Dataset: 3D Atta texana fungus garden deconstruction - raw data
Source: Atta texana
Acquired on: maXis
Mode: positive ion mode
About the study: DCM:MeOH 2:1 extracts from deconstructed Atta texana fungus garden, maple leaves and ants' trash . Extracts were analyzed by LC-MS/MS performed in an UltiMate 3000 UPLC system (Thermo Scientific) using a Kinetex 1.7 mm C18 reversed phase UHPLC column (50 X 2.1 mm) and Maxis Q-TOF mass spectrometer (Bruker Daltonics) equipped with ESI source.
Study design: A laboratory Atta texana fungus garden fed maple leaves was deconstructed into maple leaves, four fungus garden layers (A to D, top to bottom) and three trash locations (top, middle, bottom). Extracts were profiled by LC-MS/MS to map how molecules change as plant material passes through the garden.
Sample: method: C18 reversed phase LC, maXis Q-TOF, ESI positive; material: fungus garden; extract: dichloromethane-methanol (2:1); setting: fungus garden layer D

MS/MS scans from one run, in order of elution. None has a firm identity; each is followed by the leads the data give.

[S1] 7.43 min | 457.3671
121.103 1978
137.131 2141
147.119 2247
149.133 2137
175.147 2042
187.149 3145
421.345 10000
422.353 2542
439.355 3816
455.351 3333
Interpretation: Best ion formula, uncertain: C30H49O3+. This scan alone may not settle the call.
Annotated peaks: m/z 149.133 C11H17+; m/z 175.147 C13H19+; m/z 187.149 C14H19+; m/z 421.345 C30H45O+; m/z 422.353 C30H46O+•; m/z 439.355 C30H47O2+

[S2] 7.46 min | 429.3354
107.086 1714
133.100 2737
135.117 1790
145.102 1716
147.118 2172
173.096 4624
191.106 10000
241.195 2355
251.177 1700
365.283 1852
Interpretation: Ion C28H45O3+, likely [M+H]+ of C28H44O3; structure open.
Possible structures for C28H44O3 [M+H]+ (probability): Ergosterol peroxide, CC(C)C(C)C=CC(C)C1CCC2C1(C)CCC1C23C=CC2(CC(O)CCC12C)OO3 (24%); 3beta,5alpha-dihydroxyergosta-7,22-dien-6-one, CC(C)C(C)C=CC(C)C1CCC2C3=CC(=O)C4(O)CC(O)CCC4(C)C3CCC21C (22%); Ananstrep C, CC(C)C(C)C=CC(C)C1CCC2C3=C(CCC21C)C1(C)CCC(O)CC12OC2C3O (7%); not listed (47%)
Annotated peaks: m/z 107.086 C8H11+; m/z 173.096 C12H13O+; m/z 191.106 C12H15O2+; m/z 241.195 C18H25+; m/z 365.283 C26H37O+

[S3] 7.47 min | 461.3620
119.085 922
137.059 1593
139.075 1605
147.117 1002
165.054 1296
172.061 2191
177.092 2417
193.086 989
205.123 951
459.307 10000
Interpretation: Best ion formula, uncertain: C29H49O4+. Some main peaks are unassigned, so the spectrum may be mixed.

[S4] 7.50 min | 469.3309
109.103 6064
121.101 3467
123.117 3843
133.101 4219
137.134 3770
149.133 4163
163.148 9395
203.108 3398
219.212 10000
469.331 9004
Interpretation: The ion is C30H45O4+. This scan alone may not settle the call.

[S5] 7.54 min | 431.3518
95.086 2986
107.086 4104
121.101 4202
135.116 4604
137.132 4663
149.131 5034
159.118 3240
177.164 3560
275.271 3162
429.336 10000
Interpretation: The ion is C28H47O3+. This scan alone may not settle the call.

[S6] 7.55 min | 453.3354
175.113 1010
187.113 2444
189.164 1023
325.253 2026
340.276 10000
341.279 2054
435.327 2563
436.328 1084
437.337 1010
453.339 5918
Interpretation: The ion is C30H45O3+. This scan alone may not settle the call.
Annotated peaks: m/z 189.164 C14H21+; m/z 325.253 C23H33O+; m/z 340.276 C24H36O+•; m/z 435.327 C30H43O2+; m/z 453.339 C30H45O3+ (precursor)

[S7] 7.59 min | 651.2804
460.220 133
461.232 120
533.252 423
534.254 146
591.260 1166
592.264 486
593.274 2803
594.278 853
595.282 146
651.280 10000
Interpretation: Best ion formula, uncertain: C37H39N4O7+. This scan alone may not settle the call.
Annotated peaks: m/z 591.260 C35H35N4O5+; m/z 593.274 C35H37N4O5+; m/z 651.280 C37H39N4O7+ (precursor)

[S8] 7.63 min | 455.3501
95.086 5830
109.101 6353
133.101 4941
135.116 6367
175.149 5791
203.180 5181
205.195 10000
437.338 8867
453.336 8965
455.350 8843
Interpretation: Tentatively Betulonic acid, C=C(C)C1CCC2(C(=O)O)CCC3(C)C(CCC4C5(C)CCC(=O)C(C)(C)C5CCC43C)C12 (C30H46O3, [M+H]+).
Possible structures for C30H46O3 [M+H]+ (probability): Betulonic acid, C=C(C)C1CCC2(C(=O)O)CCC3(C)C(CCC4C5(C)CCC(=O)C(C)(C)C5CCC43C)C12 (68%); not listed (32%)
Annotated peaks: m/z 95.086 C7H11+; m/z 109.101 C8H13+; m/z 175.149 C13H19+; m/z 203.180 C15H23+; m/z 205.195 C15H25+; m/z 455.350 C30H47O3+ (precursor)

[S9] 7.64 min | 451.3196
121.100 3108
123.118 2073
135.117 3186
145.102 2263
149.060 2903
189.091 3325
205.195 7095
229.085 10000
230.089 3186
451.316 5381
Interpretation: No formula scored well. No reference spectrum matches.

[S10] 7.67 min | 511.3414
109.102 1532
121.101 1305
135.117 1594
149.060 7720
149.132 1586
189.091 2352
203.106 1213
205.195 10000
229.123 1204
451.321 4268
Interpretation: Ion C32H47O5+, likely [M+H]+ of C32H46O5; structure open.
Annotated peaks: m/z 109.102 C8H13+; m/z 149.060 C9H9O2+; m/z 149.132 C11H17+; m/z 189.091 C12H13O2+; m/z 203.106 C13H15O2+; m/z 205.195 C15H25+; m/z 229.123 C15H17O2+; m/z 451.321 C30H43O3+

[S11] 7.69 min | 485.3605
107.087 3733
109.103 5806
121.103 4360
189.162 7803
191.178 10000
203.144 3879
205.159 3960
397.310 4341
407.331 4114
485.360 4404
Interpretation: The ion is C31H49O4+.

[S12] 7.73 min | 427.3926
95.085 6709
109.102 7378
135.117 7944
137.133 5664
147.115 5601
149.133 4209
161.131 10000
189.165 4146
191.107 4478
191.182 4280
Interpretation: The ion is C30H51O+.

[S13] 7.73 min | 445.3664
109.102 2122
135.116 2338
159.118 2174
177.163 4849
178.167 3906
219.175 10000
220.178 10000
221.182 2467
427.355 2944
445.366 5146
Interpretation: Best ion formula, uncertain: C29H49O3+.

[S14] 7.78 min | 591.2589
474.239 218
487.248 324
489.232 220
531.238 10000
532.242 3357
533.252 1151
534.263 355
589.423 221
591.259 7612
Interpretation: Ion C35H35N4O5+, likely [M+H]+ of C35H34N4O5; structure open. This scan alone may not settle the call.
Annotated peaks: m/z 531.238 C33H31N4O3+; m/z 533.252 C33H33N4O3+; m/z 591.259 C35H35N4O5+ (precursor)

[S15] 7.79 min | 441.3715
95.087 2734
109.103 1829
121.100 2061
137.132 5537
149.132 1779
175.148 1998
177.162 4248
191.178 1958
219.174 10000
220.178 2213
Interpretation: The ion is C30H49O2+. Class: Prenol lipids. This scan alone may not settle the call.
Possible structures for C30H48O2 [M+H]+ (probability): allobetulone, CC1(C)CCC23CCC4(C)C(CCC5C6(C)CCC(=O)C(C)(C)C6CCC54C)C2C1OC3 (7%); Betulinaldehyde, C=C(C)C1CCC2(C=O)CCC3(C)C(CCC4C5(C)CCC(O)C(C)(C)C5CCC43C)C12 (4%); CC1(C)CCC23CCC4(C)C(CCC5C6(C)C(=O)CCC(C)(C)C6CCC54C)C2C1OC3 (3%); C=C(C=O)C1CCC2(C)CCC3(C)C(CCC4C5(C)CCC(O)C(C)(C)C5CCC43C)C12 (3%); not listed (83%)
Annotated peaks: m/z 137.132 C10H17+; m/z 149.132 C11H17+; m/z 175.148 C13H19+; m/z 191.178 C14H23+; m/z 219.174 C15H23O+

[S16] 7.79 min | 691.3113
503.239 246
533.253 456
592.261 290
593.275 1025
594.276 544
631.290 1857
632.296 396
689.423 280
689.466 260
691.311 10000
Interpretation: Precursor loses C2H4O2 to 631.290. No formula scored well. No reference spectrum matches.

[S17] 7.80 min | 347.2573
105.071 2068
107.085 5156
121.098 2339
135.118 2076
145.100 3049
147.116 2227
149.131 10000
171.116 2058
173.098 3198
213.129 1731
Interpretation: The ion is C22H35O3+. This scan alone may not settle the call.

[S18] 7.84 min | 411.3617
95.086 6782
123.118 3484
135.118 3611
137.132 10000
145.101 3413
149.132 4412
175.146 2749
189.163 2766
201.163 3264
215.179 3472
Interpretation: Ion C29H47O+, likely [M+H]+ of C29H46O; structure open. Class: Steroids and steroid derivatives.
Annotated peaks: m/z 95.086 C7H11+; m/z 123.118 C9H15+; m/z 137.132 C10H17+; m/z 149.132 C11H17+; m/z 189.163 C14H21+; m/z 201.163 C15H21+; m/z 215.179 C16H23+

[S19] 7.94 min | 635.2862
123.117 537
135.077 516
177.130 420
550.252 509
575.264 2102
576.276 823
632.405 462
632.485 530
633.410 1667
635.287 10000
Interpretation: Best ion formula, uncertain: C37H39N4O6+. This scan alone may not settle the call.

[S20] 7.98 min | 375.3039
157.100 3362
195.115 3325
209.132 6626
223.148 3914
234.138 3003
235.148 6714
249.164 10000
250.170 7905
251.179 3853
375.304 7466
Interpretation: Best ion formula, uncertain: C28H39+. This scan alone may not settle the call.
Annotated peaks: m/z 209.132 C16H17+; m/z 223.148 C17H19+; m/z 235.148 C18H19+; m/z 249.164 C19H21+; m/z 251.179 C19H23+; m/z 375.304 C28H39+ (precursor)

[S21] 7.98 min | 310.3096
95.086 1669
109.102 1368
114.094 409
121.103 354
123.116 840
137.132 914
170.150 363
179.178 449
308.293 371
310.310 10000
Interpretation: Best ion formula, uncertain: C20H40NO+.

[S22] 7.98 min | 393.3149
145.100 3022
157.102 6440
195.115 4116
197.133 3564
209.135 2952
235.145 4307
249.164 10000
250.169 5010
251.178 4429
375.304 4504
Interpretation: Best ion formula, uncertain: C28H41O+.

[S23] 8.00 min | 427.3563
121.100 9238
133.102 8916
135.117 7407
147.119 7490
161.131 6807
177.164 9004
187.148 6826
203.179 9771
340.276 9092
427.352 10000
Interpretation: No formula scored well. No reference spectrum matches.

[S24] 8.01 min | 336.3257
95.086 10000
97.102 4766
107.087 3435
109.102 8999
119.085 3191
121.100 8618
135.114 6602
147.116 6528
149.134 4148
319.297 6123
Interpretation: The ion is C22H42NO+. This scan alone may not settle the call.

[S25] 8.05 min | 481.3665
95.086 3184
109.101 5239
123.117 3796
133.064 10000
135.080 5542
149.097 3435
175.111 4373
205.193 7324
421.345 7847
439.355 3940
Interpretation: Best ion formula, uncertain: C32H49O3+.
Annotated peaks: m/z 95.086 C7H11+; m/z 109.101 C8H13+; m/z 123.117 C9H15+; m/z 133.064 C9H9O+; m/z 135.080 C9H11O+; m/z 149.097 C10H13O+; m/z 175.111 C12H15O+; m/z 421.345 C30H45O+; m/z 439.355 C30H47O2+

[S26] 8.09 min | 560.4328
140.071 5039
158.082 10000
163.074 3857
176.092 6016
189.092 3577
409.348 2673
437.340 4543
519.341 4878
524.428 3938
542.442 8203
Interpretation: Low-mass fragments fit 158.082 C7H12NO3+, 140.071 C7H10NO2+. No formula scored well. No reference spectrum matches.

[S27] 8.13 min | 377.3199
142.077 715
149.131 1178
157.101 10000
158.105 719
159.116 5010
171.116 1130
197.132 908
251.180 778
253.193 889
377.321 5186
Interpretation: Best ion formula, uncertain: C28H41+.
Annotated peaks: m/z 157.101 C12H13+; m/z 159.116 C12H15+; m/z 171.116 C13H15+; m/z 197.132 C15H17+; m/z 251.180 C19H23+; m/z 377.321 C28H41+ (precursor)

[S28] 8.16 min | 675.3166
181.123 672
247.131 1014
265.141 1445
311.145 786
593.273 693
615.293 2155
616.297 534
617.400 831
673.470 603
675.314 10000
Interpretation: Best ion formula, uncertain: C40H43N4O6+. This scan alone may not settle the call.
Annotated peaks: m/z 181.123 C11H17O2+; m/z 247.131 C13H17N3O2+•; m/z 265.141 C13H19N3O3+•; m/z 593.273 C35H37N4O5+; m/z 615.293 C38H39N4O4+; m/z 675.314 C40H43N4O6+ (precursor)

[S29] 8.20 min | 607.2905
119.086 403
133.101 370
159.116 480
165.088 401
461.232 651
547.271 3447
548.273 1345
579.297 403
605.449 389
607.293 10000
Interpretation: Best ion formula, uncertain: C36H39N4O5+. This scan alone may not settle the call.
Annotated peaks: m/z 119.086 C9H11+; m/z 165.088 C5H13N2O4+; m/z 547.271 C34H35N4O3+; m/z 579.297 C35H39N4O4+; m/z 607.293 C36H39N4O5+ (precursor)

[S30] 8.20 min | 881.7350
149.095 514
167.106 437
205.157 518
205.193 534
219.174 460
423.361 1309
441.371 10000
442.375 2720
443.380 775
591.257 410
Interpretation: Best ion formula, uncertain: C60H97O4+.
Annotated peaks: m/z 149.095 C10H13O+; m/z 167.106 C10H15O2+; m/z 219.174 C15H23O+; m/z 423.361 C30H47O+; m/z 441.371 C30H49O2+

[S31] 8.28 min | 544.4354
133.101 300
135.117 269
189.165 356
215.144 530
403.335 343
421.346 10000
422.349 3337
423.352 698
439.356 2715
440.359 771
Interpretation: Ion C34H58NO4+, likely [M+NH4]+ of C34H54O4; structure open. Some main peaks are unassigned, so the spectrum may be mixed.

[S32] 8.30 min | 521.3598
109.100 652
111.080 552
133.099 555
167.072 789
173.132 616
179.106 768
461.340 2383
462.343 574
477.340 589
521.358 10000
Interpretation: Best ion formula, uncertain: C32H50NaO4+.
Annotated peaks: m/z 109.100 C8H13+; m/z 111.080 C7H11O+; m/z 173.132 C13H17+; m/z 179.106 C11H15O2+; m/z 521.358 C32H50NaO4+ (precursor)

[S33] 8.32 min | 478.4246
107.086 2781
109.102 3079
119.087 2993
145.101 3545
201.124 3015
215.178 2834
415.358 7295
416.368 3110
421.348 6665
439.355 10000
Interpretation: Best ion formula, uncertain: C30H56NO3+. Some main peaks are unassigned, so the spectrum may be mixed.

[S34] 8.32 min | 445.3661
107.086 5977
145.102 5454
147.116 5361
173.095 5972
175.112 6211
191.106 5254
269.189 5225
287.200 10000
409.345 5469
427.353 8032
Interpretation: Ion C29H49O3+, likely [M+H]+ of C29H48O3; structure open. Class: Steroids and steroid derivatives.
Annotated peaks: m/z 147.116 C11H15+; m/z 173.095 C12H13O+; m/z 175.112 C12H15O+; m/z 191.106 C12H15O2+; m/z 287.200 C19H27O2+; m/z 409.345 C29H45O+
